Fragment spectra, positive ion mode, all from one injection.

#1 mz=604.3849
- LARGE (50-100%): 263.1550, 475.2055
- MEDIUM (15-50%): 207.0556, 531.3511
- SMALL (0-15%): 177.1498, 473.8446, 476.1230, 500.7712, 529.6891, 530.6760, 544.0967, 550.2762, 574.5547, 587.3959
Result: Composition C34H54NO8+; not identified further. This scan alone may not settle the call. Much of the strong signal is not assigned to this ion. It comes off at 2.1 min.

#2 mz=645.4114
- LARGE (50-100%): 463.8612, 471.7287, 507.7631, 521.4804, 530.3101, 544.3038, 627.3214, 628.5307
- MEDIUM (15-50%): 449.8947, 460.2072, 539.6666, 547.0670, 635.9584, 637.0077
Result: Composition C36H57N2O8+; not identified further. This ion alone may not settle the call. Much of the strong signal is not assigned to this ion. It comes off at 2.3 min.

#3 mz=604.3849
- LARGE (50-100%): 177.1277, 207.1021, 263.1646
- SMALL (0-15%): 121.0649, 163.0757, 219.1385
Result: Likely Cc1cc(CCC(=O)OCCOCCOCCOC(=O)CCc2cc(C)c(O)c(C(C)(C)C)c2)cc(C(C)(C)C)c1O (C34H50O8, [M+NH4]+). Confidence 0.83. It comes off at 2.3 min.
Candidates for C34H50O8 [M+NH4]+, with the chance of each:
Cc1cc(CCC(=O)OCCOCCOCCOC(=O)CCc2cc(C)c(O)c(C(C)(C)C)c2)cc(C(C)(C)C)c1O (83%)
none of these (17%)
Peak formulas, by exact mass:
121.0649: C8H9O+
163.0757: C10H11O2+
177.1277: C12H17O+ (piece *Cc1cc(C)c(O)c(C(C)(C)C)c1)
207.1021: C12H15O3+
219.1385: C14H19O2+ (piece *C(=O)CCc1cc(C)c(O)c(C(C)(C)C)c1)
263.1646: C16H23O3+ (piece *CCOC(=O)CCc1cc(C)c(O)c(C(C)(C)C)c1)

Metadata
Source: Homo sapiens
Mass spectrometer: LTQ Orbitrap Velos
Sample metadata: strain: Huh7 cell line; time: 72 h; treatment: vehicle (DMSO); material: cultured cells (lipid extract); method: positive ion mode lipidomics, LC-MS/MS
Study: A global lipid map defines a network essential for Zika virus replication
